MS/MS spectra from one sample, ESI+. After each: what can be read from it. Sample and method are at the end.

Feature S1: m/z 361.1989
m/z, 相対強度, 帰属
123.044, 22, C7H7O2+
134.097, 22, 
191.107, 19, C12H15O2+
236.128, 100, 
241.123, 23, C16H17O2+
269.118, 18, 
287.128, 52, C17H19O4+ (loss of C4H10O)
297.185, 51, C20H25O2+ (loss of CH2O2 + H2O)
325.180, 63, C21H25O3+ (loss of 2 H2O)
343.190, 54, C21H27O4+ (loss of H2O)
Assignment: Ion C21H29O5+, likely [M+H]+ of C21H28O5; structure open. (p = 0.90). Observed at 253 s.

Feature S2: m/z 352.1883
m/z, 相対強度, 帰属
74.061, 83, C3H8NO+
86.011, 3, 
142.914, 3, 
336.807, 3, 
352.189, 100, precursor
Assignment: Tentatively Piperamide-C9:1, O=C(CCCCCCC=Cc1ccc2c(c1)OCO2)N1CCCC1 (C20H27NO3, [M+Na]+). Likely class: Benzodioxoles. Another ion of the same compound would help confirm this. (p = 0.61). Observed at 315 s.

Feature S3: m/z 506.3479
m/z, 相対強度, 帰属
81.071, 3, 
84.045, 30, C4H6NO+
102.055, 20, C4H8NO2+
130.050, 48, C5H8NO3+
135.117, 3, 
148.061, 100, C5H10NO4+
149.133, 3, 
310.143, 2, 
359.293, 5, 
Assignment: Tentatively glutamylolithocholic acid, CC(CCC(=O)NC(CCC(=O)O)C(=O)O)C1CCC2C3CCC4CC(O)CCC4(C)C3CCC12C or a related isomer (C29H47NO6, [M+H]+). Likely class: Steroids and steroid derivatives. (p = 0.51). Observed at 260 s.
Possible structures for C29H47NO6 [M+H]+ (probability): 0.41 glutamylolithocholic acid, CC(CCC(=O)NC(CCC(=O)O)C(=O)O)C1CCC2C3CCC4CC(O)CCC4(C)C3CCC12C; 0.59 something else

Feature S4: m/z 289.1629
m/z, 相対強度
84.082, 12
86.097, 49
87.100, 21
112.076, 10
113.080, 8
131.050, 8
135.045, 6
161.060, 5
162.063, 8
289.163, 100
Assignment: Ion C17H22NO3+, likely [M+H]+ of C17H21NO3; structure open. The selected precursor is its M+1 isotope peak. (p = 0.77). Observed at 274 s.

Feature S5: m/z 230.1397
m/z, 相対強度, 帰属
148.087, 16, C8H10N3+ (loss of C4H6N2)
162.116, 5, C10H14N2+•
179.814, 6, 
230.141, 100, precursor
Assignment: Tentative composition C12H16N5+. (p = 0.55). Observed at 267 s.

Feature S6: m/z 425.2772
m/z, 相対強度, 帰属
81.071, 4, C6H9+
114.092, 18, C6H12NO+
131.119, 10, C6H15N2O+
131.865, 4, 
176.004, 4, 
183.011, 5, 
259.208, 6, 
295.866, 4, 
407.328, 5, 
425.278, 100, precursor
Assignment: Tentative composition C21H42KN2O4+. Another ion of the same compound would help confirm this. (p = 0.58). Observed at 281 s.

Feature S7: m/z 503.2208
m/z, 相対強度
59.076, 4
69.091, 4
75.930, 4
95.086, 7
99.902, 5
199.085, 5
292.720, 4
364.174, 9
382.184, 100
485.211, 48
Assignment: Precursor loses H2O to 485.211. Candidate ion formulas, none certain: C20H36N2NaO11+, score 0.78; C26H35N2O6S+, score 0.22. If right, neutral C20H36N2O11, [M+Na]+. Assuming C20H36N2NaO11+: fragments: 485.211 C20H34N2NaO10+, 382.184 C17H29NNaO7+, 364.174 C17H27NNaO6+, 95.086 C7H11+. Observed at 307 s.

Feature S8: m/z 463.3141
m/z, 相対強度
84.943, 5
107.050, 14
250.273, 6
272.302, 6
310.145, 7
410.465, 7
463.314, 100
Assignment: Tentative composition C24H44N2NaO5+. Another ion of the same compound would help confirm this. Observed at 257 s.

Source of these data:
Sample origin: Homo sapiens
Instrument: Q Exactive
Study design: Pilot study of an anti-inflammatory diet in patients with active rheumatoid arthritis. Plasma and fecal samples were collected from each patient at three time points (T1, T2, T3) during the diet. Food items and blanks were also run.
Sample metadata: clinical group: rheumatoid arthritis; treatment: anti-inflammatory diet; material: feces; method: C18 reverse phase, ESI positive, Q Exactive; extract: methanol-water (1:1); time: visit T3
Project: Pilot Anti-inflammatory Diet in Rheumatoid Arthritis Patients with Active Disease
Tags: rheumatoid arthritis, diet
